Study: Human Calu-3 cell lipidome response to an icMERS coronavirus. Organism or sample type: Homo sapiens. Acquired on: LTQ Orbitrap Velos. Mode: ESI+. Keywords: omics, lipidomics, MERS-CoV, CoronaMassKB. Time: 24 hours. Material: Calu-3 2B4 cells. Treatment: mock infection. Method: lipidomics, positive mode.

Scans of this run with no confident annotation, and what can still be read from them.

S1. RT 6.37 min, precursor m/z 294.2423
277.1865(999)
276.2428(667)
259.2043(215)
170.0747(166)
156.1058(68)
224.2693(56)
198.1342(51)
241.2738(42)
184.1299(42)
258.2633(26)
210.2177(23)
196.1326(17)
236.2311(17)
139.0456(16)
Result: Ion formula probably C18H32NO2+. This scan alone may not settle the call. Some main peaks are unassigned, so the spectrum may be mixed.

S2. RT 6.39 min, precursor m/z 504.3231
375.1717(999) "C21H28O4P+ loss of C8H19N"
431.2339(622) "C25H36O4P+ loss of C4H11N"
487.2967(186) "C29H44O4P+ loss of NH3"
319.1085(68) "C17H20O4P+ loss of C12H27N"
Result: Ion formula probably C29H47NO4P+.
Possible structures for C29H43O4P [M+NH4]+ (probability): CC(C)(C)c1cc2c(c(C(C)(C)C)c1)OP(=O)(O)Oc1c(cc(C(C)(C)C)cc1C(C)(C)C)C2, p=47%; other, p=53%

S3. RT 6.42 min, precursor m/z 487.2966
375.1718(999) "C21H28O4P+ loss of C8H16"
319.1092(184) "C17H20O4P+ loss of C12H24"
431.2340(134) "C25H36O4P+ loss of C4H8"
311.1823(14)
263.0462(12)
371.2077(11)
Result: [M+H]+ of C29H43O4P; best candidate, uncertain: CC(C)(C)c1cc2c(c(C(C)(C)C)c1)OP(=O)(O)Oc1c(cc(C(C)(C)C)cc1C(C)(C)C)C2. Class: Organic phosphoric acids and derivatives.
Possible structures for C29H43O4P [M+H]+ (probability): CC(C)(C)c1cc2c(c(C(C)(C)C)c1)OP(=O)(O)Oc1c(cc(C(C)(C)C)cc1C(C)(C)C)C2, p=53%; CC(C)(C)c1ccc2c(C(C)(C)C)c1Cc1c(C(C)(C)C)ccc(c1C(C)(C)C)OP(=O)(O)O2, p=4%; COP1(=O)Oc2c(cc(C(C)(C)C)cc2C(C)(C)C)-c2cc(C(C)(C)C)cc(C(C)(C)C)c2O1, p=4%; CC(C)(C)c1cc2c(c(C(C)(C)C)c1)Cc1c(cc(C(C)(C)C)cc1C(C)(C)C)OP(=O)(O)O2, p=4%; other, p=35%

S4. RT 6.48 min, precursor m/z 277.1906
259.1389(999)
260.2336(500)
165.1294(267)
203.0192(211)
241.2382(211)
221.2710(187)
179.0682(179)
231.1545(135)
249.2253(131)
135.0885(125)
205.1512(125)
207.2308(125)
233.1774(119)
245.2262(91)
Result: Ion formula probably C16H25N2O2+. This scan alone may not settle the call. Some main peaks are unassigned, so the spectrum may be mixed.

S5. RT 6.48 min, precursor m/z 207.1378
207.1380(999) "precursor"
189.0910(225)
151.0753(151) "C9H11O2+ loss of C4H8"
149.0961(138) "C10H13O+ loss of C3H6O"
161.0961(106) "C11H13O+ loss of C2H6O"
189.1637(98)
135.0805(85) "C9H11O+ loss of C4H8O"
165.0911(81) "C10H13O2+ loss of C3H6"
164.9299(63)
147.0804(59) "C10H11O+ loss of C3H8O"
163.1118(55) "C11H15O+ loss of C2H4O"
179.1068(48) "C11H15O2+ loss of C2H4"
189.1276(45) "C13H17O+ loss of H2O"
123.0804(45) "C8H11O+ loss of C5H8O"
Result: Ion formula C13H19O2+; adduct and structure open.

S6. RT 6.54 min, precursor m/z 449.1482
393.0863(999) "C15H23O8P2+ loss of C4H8"
337.0236(295) "C11H15O8P2+ loss of C8H16"
449.1485(156) "precursor"
260.9922(41) "C5H11O8P2+ loss of C14H20"
Result: Ion formula probably C19H31O8P2+. This scan alone may not settle the call.
Possible structures for C19H30O8P2 [M+H]+ (probability): CC(C)(C)c1ccc(OP2(=O)OCC3(COP(=O)(O)OC3)CO2)c(C(C)(C)C)c1, p=32%; other, p=68%

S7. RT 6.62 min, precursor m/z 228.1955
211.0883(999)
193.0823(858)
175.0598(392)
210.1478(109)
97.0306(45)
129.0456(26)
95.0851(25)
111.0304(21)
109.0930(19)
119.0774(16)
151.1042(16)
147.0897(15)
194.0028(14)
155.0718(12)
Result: Ion formula probably C13H26NO2+. This scan alone may not settle the call. Some main peaks are unassigned, so the spectrum may be mixed.

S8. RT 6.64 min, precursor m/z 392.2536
292.2018(999) "C16H26N3O2+ loss of C5H8O2"
337.0236(173)
392.2482(29)
149.0234(28)
150.0272(11)
Result: Ion formula probably C21H34N3O4+.

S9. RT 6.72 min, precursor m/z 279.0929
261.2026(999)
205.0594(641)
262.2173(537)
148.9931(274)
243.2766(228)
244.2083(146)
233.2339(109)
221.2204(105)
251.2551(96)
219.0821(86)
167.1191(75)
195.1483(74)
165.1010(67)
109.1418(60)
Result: Ion formula C18H16OP+; adduct and structure open. This scan alone may not settle the call. Some main peaks are unassigned, so the spectrum may be mixed.

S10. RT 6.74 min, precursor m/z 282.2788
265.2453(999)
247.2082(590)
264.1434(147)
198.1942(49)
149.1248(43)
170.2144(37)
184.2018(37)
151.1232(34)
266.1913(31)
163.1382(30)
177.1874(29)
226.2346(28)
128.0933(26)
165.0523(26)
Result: Ion formula probably C18H36NO+. Some main peaks are unassigned, so the spectrum may be mixed.

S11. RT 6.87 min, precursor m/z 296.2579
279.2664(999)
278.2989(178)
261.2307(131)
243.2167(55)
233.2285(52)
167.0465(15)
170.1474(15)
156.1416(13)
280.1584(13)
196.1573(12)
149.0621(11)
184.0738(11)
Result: Ion formula C18H34NO2+; adduct and structure open. This scan alone may not settle the call. Some main peaks are unassigned, so the spectrum may be mixed.

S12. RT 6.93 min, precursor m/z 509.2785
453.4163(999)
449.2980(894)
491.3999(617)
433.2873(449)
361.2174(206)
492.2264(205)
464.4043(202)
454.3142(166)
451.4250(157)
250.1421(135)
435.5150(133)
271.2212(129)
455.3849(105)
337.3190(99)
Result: Ion formula probably C29H43NaO4P+. This ion alone may not settle the call. Some main peaks are unassigned, so the spectrum may be mixed.

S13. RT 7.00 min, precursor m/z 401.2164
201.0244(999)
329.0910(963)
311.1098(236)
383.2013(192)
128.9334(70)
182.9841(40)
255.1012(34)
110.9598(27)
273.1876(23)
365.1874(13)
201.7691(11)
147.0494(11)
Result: Ion formula C20H33O8+; adduct and structure open. This scan alone may not settle the call. Some main peaks are unassigned, so the spectrum may be mixed.

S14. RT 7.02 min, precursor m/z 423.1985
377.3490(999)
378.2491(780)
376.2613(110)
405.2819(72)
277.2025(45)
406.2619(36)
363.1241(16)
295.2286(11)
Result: Ion formula C20H32NaO8+; adduct and structure open. This ion alone may not settle the call. Some main peaks are unassigned, so the spectrum may be mixed.

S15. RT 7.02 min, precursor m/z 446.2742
201.1123(999) "C10H17O4+"
401.2179(257) "C20H33O8+ loss of C2H7N"
429.1176(240)
129.0549(231) "C6H9O3+"
183.1017(195) "C10H15O3+"
111.0439(125) "C6H7O2+"
329.1596(118) "C16H25O7+ loss of C6H15NO"
385.0880(63)
362.2432(60)
273.7802(57)
345.8924(50)
147.0645(49) "C6H11O4+"
358.7761(47)
373.1647(47)
Result: Ion formula probably C22H40NO8+.

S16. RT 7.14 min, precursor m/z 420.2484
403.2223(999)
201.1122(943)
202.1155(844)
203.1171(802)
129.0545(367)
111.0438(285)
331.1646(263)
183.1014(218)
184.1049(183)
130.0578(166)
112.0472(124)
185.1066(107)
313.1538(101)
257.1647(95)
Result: Losses from the precursor: NH3 to 403.2223. Fragments with one fitting formula: 129.0545 C6H9O3+, 111.0438 C6H7O2+. No confident formula. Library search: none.

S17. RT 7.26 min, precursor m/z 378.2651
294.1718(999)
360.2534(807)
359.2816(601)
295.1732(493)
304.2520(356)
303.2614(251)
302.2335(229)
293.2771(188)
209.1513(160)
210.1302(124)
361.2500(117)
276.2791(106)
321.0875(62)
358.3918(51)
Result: Ion formula probably C23H32N5+. This ion alone may not settle the call.

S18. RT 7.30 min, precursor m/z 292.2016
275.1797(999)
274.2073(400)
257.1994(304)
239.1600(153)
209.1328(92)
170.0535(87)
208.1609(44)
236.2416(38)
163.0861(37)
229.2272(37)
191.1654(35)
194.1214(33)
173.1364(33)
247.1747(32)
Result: Ion formula probably C16H26N3O2+. This scan alone may not settle the call. Some main peaks are unassigned, so the spectrum may be mixed.

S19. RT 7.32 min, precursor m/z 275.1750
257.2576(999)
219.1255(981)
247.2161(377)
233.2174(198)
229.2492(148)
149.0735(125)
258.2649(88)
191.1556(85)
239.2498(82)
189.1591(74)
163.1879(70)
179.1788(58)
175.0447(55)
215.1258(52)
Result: Ion formula probably C16H23N2O2+. This scan alone may not settle the call. Some main peaks are unassigned, so the spectrum may be mixed.

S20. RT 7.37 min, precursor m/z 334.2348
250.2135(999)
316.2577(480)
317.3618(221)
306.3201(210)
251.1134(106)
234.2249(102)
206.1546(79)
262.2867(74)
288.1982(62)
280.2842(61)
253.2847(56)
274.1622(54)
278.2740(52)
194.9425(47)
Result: Ion formula C18H33NNaO3+; adduct and structure open. This ion alone may not settle the call. Some main peaks are unassigned, so the spectrum may be mixed.

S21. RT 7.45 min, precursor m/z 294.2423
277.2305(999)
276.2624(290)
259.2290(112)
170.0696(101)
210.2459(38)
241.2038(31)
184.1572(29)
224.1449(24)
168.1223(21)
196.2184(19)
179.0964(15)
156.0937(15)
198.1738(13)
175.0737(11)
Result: Ion formula probably C18H32NO2+. This scan alone may not settle the call. Some main peaks are unassigned, so the spectrum may be mixed.

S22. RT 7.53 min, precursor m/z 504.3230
375.1718(999) "C21H28O4P+ loss of C8H19N"
431.2340(672) "C25H36O4P+ loss of C4H11N"
487.2968(178) "C29H44O4P+ loss of NH3"
319.1085(62) "C17H20O4P+ loss of C12H27N"
128.1071(52)
377.2636(36)
129.1099(19)
140.1430(16)
376.2599(16)
128.9537(12)
Result: Ion formula probably C29H47NO4P+.
Possible structures for C29H43O4P [M+NH4]+ (probability): CC(C)(C)c1cc2c(c(C(C)(C)C)c1)OP(=O)(O)Oc1c(cc(C(C)(C)C)cc1C(C)(C)C)C2, p=47%; other, p=53%

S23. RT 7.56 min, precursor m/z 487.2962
375.1718(999) "C21H28O4P+ loss of C8H16"
319.1089(193) "C17H20O4P+ loss of C12H24"
431.2341(138) "C25H36O4P+ loss of C4H8"
487.3017(12) "precursor"
263.0464(11)
Result: [M+H]+ of C29H43O4P; best candidate, uncertain: CC(C)(C)c1cc2c(c(C(C)(C)C)c1)OP(=O)(O)Oc1c(cc(C(C)(C)C)cc1C(C)(C)C)C2.
Possible structures for C29H43O4P [M+H]+ (probability): CC(C)(C)c1cc2c(c(C(C)(C)C)c1)OP(=O)(O)Oc1c(cc(C(C)(C)C)cc1C(C)(C)C)C2, p=54%; CC(C)(C)c1ccc2c(C(C)(C)C)c1Cc1c(C(C)(C)C)ccc(c1C(C)(C)C)OP(=O)(O)O2, p=4%; COP1(=O)Oc2c(cc(C(C)(C)C)cc2C(C)(C)C)-c2cc(C(C)(C)C)cc(C(C)(C)C)c2O1, p=4%; CC(C)(C)c1cc2c(c(C(C)(C)C)c1)Cc1c(cc(C(C)(C)C)cc1C(C)(C)C)OP(=O)(O)O2, p=4%; other, p=34%

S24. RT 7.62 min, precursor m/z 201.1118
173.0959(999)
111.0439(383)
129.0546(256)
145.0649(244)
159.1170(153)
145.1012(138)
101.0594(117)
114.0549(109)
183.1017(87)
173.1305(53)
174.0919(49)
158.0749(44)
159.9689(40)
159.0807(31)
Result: Fragments with one fitting formula: 129.0546 C6H9O3+, 111.0439 C6H7O2+, 101.0594 C5H9O2+. No confident formula. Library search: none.

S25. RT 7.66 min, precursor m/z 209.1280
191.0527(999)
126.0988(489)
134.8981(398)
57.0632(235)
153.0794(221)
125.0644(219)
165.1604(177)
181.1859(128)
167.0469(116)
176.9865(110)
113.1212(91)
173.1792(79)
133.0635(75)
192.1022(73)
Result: Ion formula probably C11H17N2O2+. This scan alone may not settle the call. Some main peaks are unassigned, so the spectrum may be mixed.

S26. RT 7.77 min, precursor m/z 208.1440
208.1442(999) "precursor"
125.0708(300) "C6H9N2O+ loss of C5H9N"
126.0548(281)
191.1172(50) "C11H15N2O+ loss of NH3"
108.0440(25) "C6H6NO+ loss of C5H12N2"
124.0874(25) "C6H10N3+ loss of C5H8O"
150.1000(23)
166.0941(18)
149.0602(15)
190.1235(15)
152.0778(15)
136.0834(15)
190.1307(14)
148.0838(13)
Result: Ion formula probably C11H18N3O+.

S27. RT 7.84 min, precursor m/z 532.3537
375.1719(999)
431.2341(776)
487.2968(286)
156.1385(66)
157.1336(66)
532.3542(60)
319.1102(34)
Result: Losses from the precursor: C2H7N to 487.2968. Fragments with one fitting formula: 157.1336 C8H17N2O+, 156.1385 C9H18NO+. No confident formula. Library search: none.

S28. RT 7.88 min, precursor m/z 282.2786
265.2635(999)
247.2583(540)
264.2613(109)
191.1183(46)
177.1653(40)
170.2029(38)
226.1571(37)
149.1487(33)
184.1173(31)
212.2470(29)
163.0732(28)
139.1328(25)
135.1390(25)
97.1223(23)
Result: Ion formula probably C18H36NO+. Some main peaks are unassigned, so the spectrum may be mixed.

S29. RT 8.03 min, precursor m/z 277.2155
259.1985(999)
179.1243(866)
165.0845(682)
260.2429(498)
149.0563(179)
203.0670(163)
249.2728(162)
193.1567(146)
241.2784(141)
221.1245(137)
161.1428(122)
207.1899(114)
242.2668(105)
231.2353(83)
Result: Ion formula C18H29O2+; adduct and structure open. This scan alone may not settle the call. Some main peaks are unassigned, so the spectrum may be mixed.
